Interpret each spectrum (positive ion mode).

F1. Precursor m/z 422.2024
83.060 35 C4H7N2+
84.044 100 C4H6NO+
86.096 10 C5H12N+
89.071 15 C3H9N2O+
101.071 27 C4H9N2O+
120.081 67 C8H10N+
128.082 55 C5H10N3O+
129.066 98 C5H9N2O2+
132.102 12 C6H14NO2+
146.092 19 C5H12N3O2+
153.066 11 C7H9N2O2+
156.077 14 C6H10N3O2+
166.086 79 C9H12NO2+
183.076 9 C8H11N2O3+
189.123 14 C8H17N2O3+
195.076 19 C9H11N2O3+
211.119 42
212.103 33 C9H14N3O3+
223.071 13 C10H11N2O4+
231.113 20 C13H15N2O2+
239.114 51 C10H15N4O3+
240.098 89 C10H14N3O4+
257.124 25 C10H17N4O4+
276.134 11 C14H18N3O3+
277.118 24 C14H17N2O4+
387.166 14 C19H23N4O5+ (H2O + NH3 lost)
404.193 78 C19H26N5O5+ (H2O lost)
422.200 14 C19H28N5O6+ precursor
-> C19H28N5O6+; most likely C19H27N5O6 as [M+H]+. No structure assigned. A better scan would help confirm this. (p = 0.71). Eluted at 1.6 min.
Possible structures for C19H27N5O6 [M+H]+ (probability): Gln-Gln-Phe, NC(=O)CCC(N)C(=O)NC(CCC(N)=O)C(=O)NC(Cc1ccccc1)C(=O)O: 0.44; other: 0.56

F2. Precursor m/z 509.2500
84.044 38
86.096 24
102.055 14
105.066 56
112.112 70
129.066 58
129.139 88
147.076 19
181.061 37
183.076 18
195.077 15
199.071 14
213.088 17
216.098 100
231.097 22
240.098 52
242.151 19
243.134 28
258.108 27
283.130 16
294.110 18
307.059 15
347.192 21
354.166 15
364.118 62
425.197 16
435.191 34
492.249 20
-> Fragments with one fitting formula: 147.076 C5H11N2O3+, 129.139 C7H17N2+, 129.066 C5H9N2O2+, 112.112 C7H14N+, 102.055 C4H8NO2+, 86.096 C5H12N+, 84.044 C4H6NO+. Often a marker: 86.096 (leucine or isoleucine immonium), 84.044 (glutamate or glutamine fragment); isomers are possible. Eluted at 1.6 min.

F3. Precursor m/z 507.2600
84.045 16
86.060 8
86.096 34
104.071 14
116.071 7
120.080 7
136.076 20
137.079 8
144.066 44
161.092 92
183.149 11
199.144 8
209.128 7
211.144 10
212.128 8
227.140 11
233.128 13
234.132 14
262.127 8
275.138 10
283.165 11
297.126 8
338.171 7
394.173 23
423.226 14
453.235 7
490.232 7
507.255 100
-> Fragments with one fitting formula: 144.066 C6H10NO3+, 120.080 C8H10N+, 116.071 C5H10NO2+, 104.071 C4H10NO2+, 86.096 C5H12N+, 86.060 C4H8NO+, 84.045 C4H6NO+. Often a marker: 86.096 (leucine or isoleucine immonium), 84.045 (glutamate or glutamine fragment); isomers are possible. Tentative formulas, best first: C28H35N4O5+ 0.32. Eluted at 1.9 min.

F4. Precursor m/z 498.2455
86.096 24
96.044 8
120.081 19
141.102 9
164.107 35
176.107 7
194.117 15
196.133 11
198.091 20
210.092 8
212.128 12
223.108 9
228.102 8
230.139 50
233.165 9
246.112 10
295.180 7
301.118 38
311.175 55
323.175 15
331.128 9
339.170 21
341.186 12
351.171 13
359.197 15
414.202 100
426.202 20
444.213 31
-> Mass differences fit 3 H2O to 444.213. Fragments with one fitting formula: 120.081 C8H10N+, 86.096 C5H12N+. Often a marker: 120.081 (phenylalanine immonium), 86.096 (leucine or isoleucine immonium); isomers are possible. Tentative formulas, best first: C23H36N3O9+ 0.11. Eluted at 1.9 min.

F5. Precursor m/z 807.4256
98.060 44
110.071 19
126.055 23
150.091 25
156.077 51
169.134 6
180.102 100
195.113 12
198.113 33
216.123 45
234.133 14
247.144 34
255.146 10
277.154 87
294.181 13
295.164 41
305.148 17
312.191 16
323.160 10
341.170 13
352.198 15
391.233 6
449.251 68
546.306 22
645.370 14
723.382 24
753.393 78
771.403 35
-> Mass differences fit 2 H2O to 771.403, 3 H2O to 753.393, C6H10O5 to 645.370. Eluted at 1.5 min.

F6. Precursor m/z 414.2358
86.096 91 C5H12N+
87.055 46 C3H7N2O+
116.071 28 C5H10NO2+
147.076 33 C5H11N2O3+
157.134 66 C8H17N2O+
171.076 15 C7H11N2O3+
173.092 11 C7H13N2O3+
183.149 26 C10H19N2O+
184.108 14 C8H14N3O2+
185.128 41 C9H17N2O2+
195.076 47 C9H11N2O3+
196.060 40 C9H10NO4+
203.139 12 C9H19N2O3+
211.144 15 C11H19N2O2+
212.103 37 C9H14N3O3+
213.087 23 C9H13N2O4+
221.128 14 C12H17N2O2+
229.155 40 C11H21N2O3+
230.113 30 C9H16N3O4+
244.129 100 C10H18N3O4+
252.138 13
266.149 16 C13H20N3O3+
294.147 14
299.171 26 C13H23N4O4+
300.191 13 C14H26N3O4+
308.160 29 C15H22N3O4+
325.187 19 C15H25N4O4+ (C3H7NO2 lost)
380.181 20
-> C18H32N5O6+; most likely C18H31N5O6 as [M+H]+. No structure assigned. (p = 0.83). Eluted at 1.5 min.

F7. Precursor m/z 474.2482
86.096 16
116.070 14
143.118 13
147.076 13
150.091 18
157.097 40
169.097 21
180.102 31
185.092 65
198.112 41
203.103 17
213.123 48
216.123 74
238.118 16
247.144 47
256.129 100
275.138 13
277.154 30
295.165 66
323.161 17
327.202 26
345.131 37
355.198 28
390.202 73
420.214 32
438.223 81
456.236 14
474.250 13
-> Mass differences fit H2O to 456.236. Fragments with one fitting formula: 143.118 C7H15N2O+, 116.070 C5H10NO2+, 86.096 C5H12N+. Often a marker: 86.096 (leucine or isoleucine immonium); isomers are possible. Eluted at 1.5 min.

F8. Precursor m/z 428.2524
83.060 5 C4H7N2+
84.044 16 C4H6NO+
86.096 20 C5H12N+
101.071 22 C4H9N2O+
116.071 8 C5H10NO2+
129.066 7 C5H9N2O2+
141.066 4 C6H9N2O2+
157.134 13 C8H17N2O+
169.134 5 C9H17N2O+
183.149 7 C10H19N2O+
185.128 8 C9H17N2O2+
187.108 100 C8H15N2O3+
196.144 23 C10H18N3O+
197.128 18 C10H17N2O2+
208.108 5 C10H14N3O2+
211.144 4 C11H19N2O2+
213.123 9 C10H17N2O3+
214.155 21 C10H20N3O2+
217.119 5 C9H17N2O4+
224.140 12 C11H18N3O2+
226.119 10 C10H16N3O3+
227.103 12 C10H15N2O4+
229.155 22 C11H21N2O3+
242.149 8 C11H20N3O3+
244.129 4
313.186 7 C14H25N4O4+
315.170 5 C18H23N2O3+
410.240 7 C19H32N5O5+ (H2O lost)
-> C19H34N5O6+; most likely C19H33N5O6 as [M+H]+. No structure assigned. (p = 0.71). Eluted at 1.6 min.

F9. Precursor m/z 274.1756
86.096 80 C5H12N+
157.134 100 C8H17N2O+
185.128 22 C9H17N2O2+ (C3H7NO2 lost)
203.139 3
-> C12H24N3O4+; most likely C12H23N3O4 as [M+H]+. No structure assigned. Likely class: Polypeptides. (p = 0.99). Eluted at 0.5 min.
Possible structures for C12H23N3O4 [M+H]+ (probability): Ile-Ala-Ala, CCC(C)C(N)C(=O)NC(C)C(=O)NC(C)C(=O)O: 0.13; Leu-Ala-Ala, CC(C)CC(N)C(=O)NC(C)C(=O)NC(C)C(=O)O: 0.07; Ala-Ile-Ala, CCC(C)C(NC(=O)C(C)N)C(=O)NC(C)C(=O)O: 0.05; Ala-Leu-Ala, CC(C)CC(NC(=O)C(C)N)C(=O)NC(C)C(=O)O: 0.03; other: 0.72

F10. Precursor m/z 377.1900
84.081 4
86.096 26 C5H12N+
110.060 3
114.092 3
116.071 26 C5H10NO2+
132.102 4
150.091 21 C9H12NO+
180.101 9 C10H14NO2+
184.098 5 C9H14NO3+
194.081 4
198.112 11 C10H16NO3+
199.121 7
215.139 25 C10H19N2O3+
216.123 71 C10H18NO4+
217.133 6 C13H17N2O+
234.134 3
242.102 7 C11H16NO5+
257.151 3
293.149 91 C15H21N2O4+ (CH8O4 lost)
311.158 23 C15H23N2O5+ (CH6O3 lost)
323.160 10 C16H23N2O5+ (3 H2O lost)
341.171 100 C16H25N2O6+ (2 H2O lost)
359.181 26 C16H27N2O7+ (H2O lost)
377.191 11 C16H29N2O8+ precursor
-> C16H29N2O8+; most likely C16H28N2O8 as [M+H]+. No structure assigned. Likely class: Carboxylic acids and derivatives. (p = 0.89). Eluted at 0.7 min.
Possible structures for C16H28N2O8 [M+H]+ (probability): CC(C)C(NCC(=O)C(O)C(O)C(O)CO)C(=O)N1CCCC1C(=O)O (in silico): 0.09; CC(C)C(NCC1(O)OC(CO)C(O)C1O)C(=O)N1CCCC1C(=O)O (in silico): 0.05; other: 0.86

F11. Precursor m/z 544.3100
86.096 58 C5H12N+
102.055 8 C4H8NO2+
110.071 64 C5H8N3+
128.107 13 C7H14NO+
136.076 18 C8H10NO+
156.077 62 C6H10N3O2+
170.092 100 C7H12N3O2+
173.129 37 C8H17N2O2+
178.086 6 C10H12NO2+
182.081 14 C9H12NO3+
194.118 7 C11H16NO2+
197.128 15 C10H17N2O2+
198.112 7 C10H16NO3+
201.123 16 C9H17N2O3+
212.128 19 C11H18NO3+
215.139 29
225.123 8 C11H17N2O3+
230.139 6
243.132 12
299.160 9
301.118 14
311.196 7
321.182 6
382.245 17
424.257 17
460.203 13
490.265 10
508.277 41
-> C26H43N5NaO6+; most likely C26H43N5O6 as [M+Na]+. No structure assigned. This ion alone may not settle the call. (p = 0.72). Eluted at 2.1 min.

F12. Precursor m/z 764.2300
166.050 81 C8H8NO3+
194.045 100 C9H8NO4+
212.055 64 C9H10NO5+
247.111 4
-> Tentative composition C30H42N3O20+. This ion alone may not settle the call. (p = 0.73). Eluted at 2.1 min.

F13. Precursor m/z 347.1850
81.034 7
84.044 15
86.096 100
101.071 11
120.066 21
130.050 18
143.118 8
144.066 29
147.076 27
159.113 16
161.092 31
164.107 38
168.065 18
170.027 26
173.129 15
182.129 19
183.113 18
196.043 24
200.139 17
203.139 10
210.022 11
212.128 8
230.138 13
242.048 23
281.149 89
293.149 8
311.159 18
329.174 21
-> Mass differences fit H2O to 329.174. Fragments with one fitting formula: 147.076 C5H11N2O3+, 144.066 C6H10NO3+, 130.050 C5H8NO3+, 120.066 C4H10NO3+, 101.071 C4H9N2O+, 86.096 C5H12N+, 84.044 C4H6NO+. Often a marker: 86.096 (leucine or isoleucine immonium), 84.044 (glutamate or glutamine fragment); isomers are possible. Eluted at 0.5 min.

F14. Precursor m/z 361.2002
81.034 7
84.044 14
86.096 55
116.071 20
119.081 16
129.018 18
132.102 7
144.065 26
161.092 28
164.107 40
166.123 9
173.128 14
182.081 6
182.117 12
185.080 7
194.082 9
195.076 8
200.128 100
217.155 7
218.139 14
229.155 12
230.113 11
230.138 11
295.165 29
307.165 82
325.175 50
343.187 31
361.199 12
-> Fragments with one fitting formula: 144.065 C6H10NO3+, 119.081 C4H11N2O2+, 116.071 C5H10NO2+, 86.096 C5H12N+, 84.044 C4H6NO+. Often a marker: 86.096 (leucine or isoleucine immonium); isomers are possible. Eluted at 1.6 min.

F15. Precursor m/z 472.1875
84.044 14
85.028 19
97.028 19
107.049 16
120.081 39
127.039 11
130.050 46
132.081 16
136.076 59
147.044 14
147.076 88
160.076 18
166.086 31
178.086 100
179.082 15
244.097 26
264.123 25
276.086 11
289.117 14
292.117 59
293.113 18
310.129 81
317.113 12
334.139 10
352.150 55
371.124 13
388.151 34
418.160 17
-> Fragments with one fitting formula: 132.081 C9H10N+, 130.050 C5H8NO3+, 120.081 C8H10N+, 85.028 C4H5O2+, 84.044 C4H6NO+. Often a marker: 120.081 (phenylalanine immonium); isomers are possible. Eluted at 0.6 min.

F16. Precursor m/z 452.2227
84.045 15 C4H6NO+
86.096 23 C5H12N+
102.055 25 C4H8NO2+
104.071 14 C4H10NO2+
131.081 13 C5H11N2O2+
132.102 18 C6H14NO2+
159.077 18 C6H11N2O3+
159.113 100 C7H15N2O2+
173.092 14 C7H13N2O3+
183.076 13 C8H11N2O3+
183.113 34 C9H15N2O2+
187.108 55 C8H15N2O3+
201.087 14 C8H13N2O4+
201.123 98 C9H17N2O3+
203.139 20 C9H19N2O3+
211.107 19 C10H15N2O3+
212.128 17 C11H18NO3+
219.134 20 C9H19N2O4+
229.118 45 C10H17N2O4+
237.123 15 C12H17N2O3+
267.134 18
279.133 14
280.137 24
285.144 22 C13H21N2O5+
290.170 13 C12H24N3O5+
309.180 25 C16H25N2O4+
332.182 17 C14H26N3O6+
368.181 32 C17H26N3O6+ (CH8O4 lost)
-> C18H34N3O10+; most likely C18H33N3O10 as [M+H]+. No structure assigned. A better scan would help confirm this. (p = 0.78). Eluted at 1.5 min.

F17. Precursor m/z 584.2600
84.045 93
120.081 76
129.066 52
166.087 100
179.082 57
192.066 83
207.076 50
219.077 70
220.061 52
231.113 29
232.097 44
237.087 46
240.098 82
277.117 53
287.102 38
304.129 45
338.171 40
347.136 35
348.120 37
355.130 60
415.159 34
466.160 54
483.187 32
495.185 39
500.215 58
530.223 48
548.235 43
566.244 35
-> Fragments with one fitting formula: 129.066 C5H9N2O2+, 120.081 C8H10N+, 84.045 C4H6NO+. Often a marker: 120.081 (phenylalanine immonium), 84.045 (glutamate or glutamine fragment); isomers are possible. Eluted at 1.6 min.

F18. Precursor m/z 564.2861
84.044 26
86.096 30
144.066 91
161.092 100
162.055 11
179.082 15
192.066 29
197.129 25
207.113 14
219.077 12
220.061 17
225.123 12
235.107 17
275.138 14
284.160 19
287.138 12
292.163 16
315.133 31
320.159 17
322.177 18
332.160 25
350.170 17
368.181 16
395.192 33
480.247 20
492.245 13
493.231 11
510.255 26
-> Mass differences fit 3 H2O to 510.255. Fragments with one fitting formula: 144.066 C6H10NO3+, 86.096 C5H12N+, 84.044 C4H6NO+. Often a marker: 86.096 (leucine or isoleucine immonium), 84.044 (glutamate or glutamine fragment); isomers are possible. Eluted at 1.5 min.

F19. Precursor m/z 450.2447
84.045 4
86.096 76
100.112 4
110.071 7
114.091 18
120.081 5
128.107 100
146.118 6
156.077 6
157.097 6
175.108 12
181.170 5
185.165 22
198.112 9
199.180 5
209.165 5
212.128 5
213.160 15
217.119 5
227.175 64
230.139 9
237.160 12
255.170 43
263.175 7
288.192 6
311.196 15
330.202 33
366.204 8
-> Fragments with one fitting formula: 120.081 C8H10N+, 86.096 C5H12N+. Often a marker: 86.096 (leucine or isoleucine immonium); isomers are possible. Eluted at 2.1 min.

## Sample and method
Species: Zea mays, Bacillus subtilis
Acquired on: Q-Exactive
Preparation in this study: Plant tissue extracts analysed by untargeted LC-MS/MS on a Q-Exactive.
Material: seed
Time: time point T1
Title: Corn Time Laps II
MassIVE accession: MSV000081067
